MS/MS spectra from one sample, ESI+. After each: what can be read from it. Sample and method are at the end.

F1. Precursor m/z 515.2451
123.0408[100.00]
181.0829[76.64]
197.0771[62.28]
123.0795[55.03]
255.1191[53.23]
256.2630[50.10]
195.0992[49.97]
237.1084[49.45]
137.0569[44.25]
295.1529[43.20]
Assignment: No annotation. RT = 9.2 min

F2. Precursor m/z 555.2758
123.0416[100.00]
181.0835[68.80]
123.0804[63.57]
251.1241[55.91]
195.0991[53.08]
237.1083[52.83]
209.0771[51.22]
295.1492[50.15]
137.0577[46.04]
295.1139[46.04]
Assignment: Formula candidates: C28H43O11+ (score 0.23, explains 91%). RT = 9.2 min

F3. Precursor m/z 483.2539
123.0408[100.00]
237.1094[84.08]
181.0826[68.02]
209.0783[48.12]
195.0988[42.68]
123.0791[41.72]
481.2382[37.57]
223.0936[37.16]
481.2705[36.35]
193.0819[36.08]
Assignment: Unassigned. RT = 9.3 min

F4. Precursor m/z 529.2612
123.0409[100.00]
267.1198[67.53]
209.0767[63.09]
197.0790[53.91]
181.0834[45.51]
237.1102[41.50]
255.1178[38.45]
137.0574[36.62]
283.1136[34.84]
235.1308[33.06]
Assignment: Unknown. RT = 9.4 min

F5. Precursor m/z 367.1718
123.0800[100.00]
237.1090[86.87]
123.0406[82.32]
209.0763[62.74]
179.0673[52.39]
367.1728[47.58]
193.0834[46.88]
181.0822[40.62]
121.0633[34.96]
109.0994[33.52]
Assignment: Tentative composition C17H28NaO7+. The call may need more than this one scan. (p = 0.66). RT = 9.4 min.
Fragment ions: 181.0822: C8H14NaO3+; 209.0763: C9H14NaO4+; 367.1728: precursor

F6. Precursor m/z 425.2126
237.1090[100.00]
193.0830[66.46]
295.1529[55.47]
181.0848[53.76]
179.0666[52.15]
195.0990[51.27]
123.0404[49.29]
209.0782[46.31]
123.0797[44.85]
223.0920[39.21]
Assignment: Ion C20H34NaO8+, likely [M+Na]+ of C20H34O8; structure open. A better scan would help confirm this. (p = 0.80). RT = 9.4 min.
Fragment ions: 179.0666: C8H12NaO3+; 181.0848: C10H13O3+; 223.0920: C10H16NaO4+; 295.1529: C16H23O5+

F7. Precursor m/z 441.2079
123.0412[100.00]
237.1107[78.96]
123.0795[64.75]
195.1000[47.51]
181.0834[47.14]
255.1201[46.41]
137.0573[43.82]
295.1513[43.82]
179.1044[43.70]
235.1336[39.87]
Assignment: Tentative composition C20H34NaO9+. A better scan would help confirm this. (p = 0.74). RT = 9.4 min.
Fragment ions: 235.1336: C14H19O3+

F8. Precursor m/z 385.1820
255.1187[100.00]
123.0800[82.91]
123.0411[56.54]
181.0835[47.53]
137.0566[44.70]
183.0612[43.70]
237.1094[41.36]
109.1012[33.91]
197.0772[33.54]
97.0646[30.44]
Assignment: By mass alone: 109.1012 C8H13+. Formula candidates: C17H30NaO8+ (score 0.13, explains 100%). RT = 9.5 min

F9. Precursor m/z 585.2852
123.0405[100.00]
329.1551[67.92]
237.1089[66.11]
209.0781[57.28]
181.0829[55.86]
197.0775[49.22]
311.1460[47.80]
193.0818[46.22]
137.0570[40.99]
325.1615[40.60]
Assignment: Formula candidates: C27H46NaO12+ (score 0.11, explains 100%). RT = 9.5 min

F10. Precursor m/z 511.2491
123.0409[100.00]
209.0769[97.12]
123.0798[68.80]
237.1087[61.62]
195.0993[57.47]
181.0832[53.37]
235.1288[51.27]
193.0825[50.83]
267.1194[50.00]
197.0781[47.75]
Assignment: Formula candidates: C24H40NaO10+ (score 0.11, explains 96%). RT = 9.6 min

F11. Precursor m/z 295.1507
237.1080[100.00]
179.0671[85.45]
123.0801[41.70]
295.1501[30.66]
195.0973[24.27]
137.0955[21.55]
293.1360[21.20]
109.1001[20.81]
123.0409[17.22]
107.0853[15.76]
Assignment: Tentative composition C16H23O5+. The call may need more than this one scan. (p = 0.72). RT = 9.6 min.
Fragment ions: 107.0853: C8H11+; 109.1001: C8H13+; 137.0955: C9H13O+; 179.0671: C10H11O3+; 237.1080: C13H17O4+; 295.1501: precursor

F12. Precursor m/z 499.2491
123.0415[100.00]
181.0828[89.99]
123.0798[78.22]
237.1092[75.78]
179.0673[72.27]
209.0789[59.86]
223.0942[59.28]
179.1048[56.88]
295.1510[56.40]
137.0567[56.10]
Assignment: Formula candidates: C23H40NaO10+ (score 0.12, explains 100%). RT = 9.6 min

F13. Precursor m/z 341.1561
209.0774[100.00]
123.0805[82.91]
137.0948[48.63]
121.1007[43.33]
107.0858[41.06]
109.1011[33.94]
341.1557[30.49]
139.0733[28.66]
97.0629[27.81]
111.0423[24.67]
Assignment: Tentative composition C17H25O7+. A better scan would help confirm this. (p = 0.67). RT = 9.7 min.
Fragment ions: 97.0629: C6H9O+; 107.0858: C8H11+; 109.1011: C8H13+; 111.0423: C6H7O2+; 121.1007: C9H13+; 137.0948: C9H13O+; 139.0733: C8H11O2+; 209.0774: C11H13O4+; 341.1557: precursor

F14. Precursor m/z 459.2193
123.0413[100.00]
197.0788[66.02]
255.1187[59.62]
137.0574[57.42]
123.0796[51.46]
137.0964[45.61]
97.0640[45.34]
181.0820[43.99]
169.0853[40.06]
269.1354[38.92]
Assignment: Likely magnesium adduct ion: MgC16H38N3O8Cl+. (p = 0.57). RT = 9.7 min

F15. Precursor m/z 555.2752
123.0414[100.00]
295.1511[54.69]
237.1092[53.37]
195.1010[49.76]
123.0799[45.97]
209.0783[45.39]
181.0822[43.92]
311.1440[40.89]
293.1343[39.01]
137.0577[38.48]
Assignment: Formula candidates: C28H43O11+ (score 0.37, explains 95%); C26H44NaO11+ (score 0.13, explains 100%). RT = 9.7 min

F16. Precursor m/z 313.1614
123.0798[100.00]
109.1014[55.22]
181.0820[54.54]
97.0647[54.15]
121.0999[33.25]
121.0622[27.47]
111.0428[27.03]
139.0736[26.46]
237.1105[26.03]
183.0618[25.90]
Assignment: Tentative composition C16H25O6+. The call may need more than this one scan. (p = 0.53). RT = 9.8 min.
Fragment ions: 97.0647: C6H9O+; 109.1014: C8H13+; 111.0428: C6H7O2+; 121.0622: C8H9O+; 121.0999: C9H13+; 139.0736: C8H11O2+; 183.0618: C9H11O4+; 237.1105: C13H17O4+

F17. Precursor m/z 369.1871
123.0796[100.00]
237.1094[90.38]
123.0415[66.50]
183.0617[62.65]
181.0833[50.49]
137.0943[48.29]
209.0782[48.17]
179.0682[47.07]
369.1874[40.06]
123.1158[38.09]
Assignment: Ion C17H30NaO7+, likely [M+Na]+ of C17H30O7; structure open. A better scan would help confirm this. (p = 0.80). RT = 9.8 min.
Fragment ions: 123.1158: C9H15+; 209.0782: C9H14NaO4+; 237.1094: C11H18NaO4+; 369.1874: precursor

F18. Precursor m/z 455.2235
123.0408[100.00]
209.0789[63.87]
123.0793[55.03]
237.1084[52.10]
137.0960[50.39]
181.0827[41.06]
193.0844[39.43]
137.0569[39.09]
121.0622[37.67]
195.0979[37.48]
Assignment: Ion C21H36NaO9+, likely [M+Na]+ of C21H36O9; structure open. A better scan would help confirm this. (p = 0.84). RT = 9.8 min.
Fragment ions: 137.0960: C9H13O+; 193.0844: C11H13O3+; 195.0979: C9H16NaO3+

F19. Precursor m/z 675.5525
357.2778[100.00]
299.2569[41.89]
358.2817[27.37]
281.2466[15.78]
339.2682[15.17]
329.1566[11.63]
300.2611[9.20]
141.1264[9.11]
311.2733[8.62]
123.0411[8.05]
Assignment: Ion C42H75O6+, likely [M+H]+ of C42H74O6; structure open. Likely class: Steroids and steroid derivatives. A better scan would help confirm this. (p = 0.83). RT = 9.8 min.
Ranked candidates for C42H74O6 [M+H]+: 7% CCCCCCC(O)CCCCCCCCCCC(=O)OC1CCC2(C)C(CCC3C2CC(O)C2(C)C(C(C)CCC(=O)O)CCC32)C1 (in silico); 5% CCCCCCC(O)CCCCCCCCCCC(=O)OC1CCC2(C)C(C1)CC(O)C1C2CCC2(C)C(C(C)CCC(=O)O)CCC12 (in silico); 88% something else
Fragment ions: 141.1264: C9H17O+; 281.2466: C18H33O2+; 299.2569: C18H35O3+; 311.2733: C23H35+; 339.2682: C24H35O+; 357.2778: C24H37O2+

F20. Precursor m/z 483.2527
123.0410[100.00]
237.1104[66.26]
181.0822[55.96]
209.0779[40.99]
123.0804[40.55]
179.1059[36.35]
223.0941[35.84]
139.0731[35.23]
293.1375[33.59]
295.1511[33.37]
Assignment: Not annotated. RT = 9.8 min

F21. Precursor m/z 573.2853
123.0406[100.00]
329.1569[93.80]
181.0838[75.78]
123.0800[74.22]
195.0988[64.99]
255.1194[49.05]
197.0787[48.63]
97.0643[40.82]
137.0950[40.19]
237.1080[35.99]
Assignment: Formula candidates: C26H46NaO12+ (score 0.09, explains 96%). RT = 9.8 min

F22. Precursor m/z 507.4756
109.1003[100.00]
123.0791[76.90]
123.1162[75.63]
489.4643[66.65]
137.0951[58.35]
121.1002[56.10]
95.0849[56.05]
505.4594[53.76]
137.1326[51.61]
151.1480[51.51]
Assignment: Precursor loses H2O to 489.4643. Formula candidates: C33H63O3+ (score 0.87, explains 83%). Top candidate: [M+H]+ of C33H62O3. If C33H63O3+: fragment formulas: 489.4643 C33H61O2+, 151.1480 C11H19+, 137.1326 C10H17+, 137.0951 C9H13O+, 123.1162 C9H15+, 121.1002 C9H13+, 109.1003 C8H13+, 95.0849 C7H11+. RT = 9.9 min

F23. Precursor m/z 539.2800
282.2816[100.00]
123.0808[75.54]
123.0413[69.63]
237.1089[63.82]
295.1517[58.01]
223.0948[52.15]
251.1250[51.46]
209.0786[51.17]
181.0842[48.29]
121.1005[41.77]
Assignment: Tentative composition C26H44NaO10+. The call may need more than this one scan. (p = 0.56). RT = 10.0 min.
Fragment ions: 121.1005: C9H13+

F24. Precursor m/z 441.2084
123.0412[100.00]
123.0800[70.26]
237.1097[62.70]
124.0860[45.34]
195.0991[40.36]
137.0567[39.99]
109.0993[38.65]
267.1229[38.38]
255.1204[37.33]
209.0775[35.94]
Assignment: Ion C20H34NaO9+, likely [M+Na]+ of C20H34O9; structure open. A better scan would help confirm this. (p = 0.76). RT = 10.0 min.
Fragment ions: 267.1229: C14H19O5+

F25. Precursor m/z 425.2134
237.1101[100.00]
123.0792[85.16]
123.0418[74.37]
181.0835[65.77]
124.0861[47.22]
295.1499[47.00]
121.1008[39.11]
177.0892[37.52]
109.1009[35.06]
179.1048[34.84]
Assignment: Ion C20H34NaO8+, likely [M+Na]+ of C20H34O8; structure open. A better scan would help confirm this. (p = 0.82). RT = 10.0 min.
Fragment ions: 109.1009: C8H13+; 121.1008: C9H13+

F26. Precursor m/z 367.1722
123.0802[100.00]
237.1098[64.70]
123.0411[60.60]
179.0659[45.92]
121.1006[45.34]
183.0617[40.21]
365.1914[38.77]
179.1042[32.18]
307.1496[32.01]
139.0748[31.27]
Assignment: Precursor loses C2H4O2 to 307.1496. RT = 10.0 min

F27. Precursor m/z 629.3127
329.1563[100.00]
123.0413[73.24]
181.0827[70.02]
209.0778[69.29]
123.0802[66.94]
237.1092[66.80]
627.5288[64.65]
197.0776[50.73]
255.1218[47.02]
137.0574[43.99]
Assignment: Unknown. RT = 10.0 min

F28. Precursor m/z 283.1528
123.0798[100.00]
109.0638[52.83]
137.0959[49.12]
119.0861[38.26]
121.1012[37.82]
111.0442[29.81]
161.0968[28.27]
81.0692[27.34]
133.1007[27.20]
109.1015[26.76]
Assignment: Likely artemisinin, CC1CCC2C(C)C(=O)OC3OC4(C)CCC1C32OO4 (C15H22O5, [M+H]+). (p = 0.71). RT = 10.0 min.
Ranked candidates for C15H22O5 [M+H]+: 71% artemisinin, CC1CCC2C(C)C(=O)OC3OC4(C)CCC1C32OO4; 5% CC1CCC2CC(=O)OC3(C)OC4(C)CCC1C23OO4; 4% CC1CCC23OOC(C)(O2)C2OC3(C1)C(C)C(=O)C2C; 3% CC1COC2OC3(C)CCC4C(C)C(=O)CC1C24OO3; 17% something else
Fragment ions: 81.0692: C6H9+; 109.0638: C7H9O+; 109.1015: C8H13+; 111.0442: C6H7O2+; 119.0861: C9H11+; 121.1012: C9H13+; 133.1007: C10H13+; 137.0959: C9H13O+

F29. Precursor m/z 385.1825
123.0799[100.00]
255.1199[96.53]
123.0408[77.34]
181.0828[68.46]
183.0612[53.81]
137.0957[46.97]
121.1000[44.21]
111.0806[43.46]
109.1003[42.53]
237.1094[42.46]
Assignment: No annotation. RT = 10.1 min

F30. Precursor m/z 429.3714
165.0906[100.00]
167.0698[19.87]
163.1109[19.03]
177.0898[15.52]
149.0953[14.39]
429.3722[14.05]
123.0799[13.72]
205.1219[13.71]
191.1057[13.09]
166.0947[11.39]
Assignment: Tentative composition C29H49O2+. (p = 0.86). RT = 10.1 min.
Fragment ions: 149.0953: C10H13O+; 163.1109: C11H15O+; 165.0906: C10H13O2+; 177.0898: C11H13O2+; 191.1057: C12H15O2+; 205.1219: C13H17O2+; 429.3722: precursor

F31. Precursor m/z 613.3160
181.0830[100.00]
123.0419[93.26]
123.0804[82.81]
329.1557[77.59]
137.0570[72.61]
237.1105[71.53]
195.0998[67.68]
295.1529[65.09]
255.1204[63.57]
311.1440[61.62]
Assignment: Formula candidates: C31H49O12+ (score 0.22, explains 95%). RT = 10.1 min

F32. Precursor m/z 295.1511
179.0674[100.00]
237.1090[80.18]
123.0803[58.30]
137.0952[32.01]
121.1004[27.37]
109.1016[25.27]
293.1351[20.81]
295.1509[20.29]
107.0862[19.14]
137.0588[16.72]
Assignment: Tentative composition C14H24NaO5+. A better scan would help confirm this. (p = 0.59). RT = 10.1 min.
Fragment ions: 107.0862: C8H11+; 109.1016: C8H13+; 121.1004: C9H13+; 137.0952: C9H13O+; 179.0674: C8H12NaO3+; 295.1509: precursor

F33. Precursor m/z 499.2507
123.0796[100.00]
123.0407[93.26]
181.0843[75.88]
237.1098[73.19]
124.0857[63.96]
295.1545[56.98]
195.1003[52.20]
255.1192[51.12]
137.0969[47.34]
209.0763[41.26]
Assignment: Tentative composition C23H40NaO10+. (p = 0.56). RT = 10.2 min.
Fragment ions: 137.0969: C9H13O+; 181.0843: C10H13O3+; 195.1003: C11H15O3+; 209.0763: C9H14NaO4+; 295.1545: C16H23O5+

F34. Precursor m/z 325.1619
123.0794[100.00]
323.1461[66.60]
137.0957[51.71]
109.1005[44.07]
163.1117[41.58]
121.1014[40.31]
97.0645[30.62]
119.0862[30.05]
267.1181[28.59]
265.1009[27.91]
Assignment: Tentative composition C15H26NaO6+. The call may need more than this one scan. (p = 0.62). RT = 10.2 min.
Fragment ions: 97.0645: C6H9O+; 109.1005: C8H13+; 119.0862: C9H11+; 121.1014: C9H13+; 137.0957: C9H13O+; 163.1117: C11H15O+; 265.1009: C12H18NaO5+

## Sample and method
Source: Homo sapiens
MS platform: maXis
Run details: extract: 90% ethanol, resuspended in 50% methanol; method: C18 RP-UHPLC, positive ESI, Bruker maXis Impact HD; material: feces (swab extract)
Title: feeding study
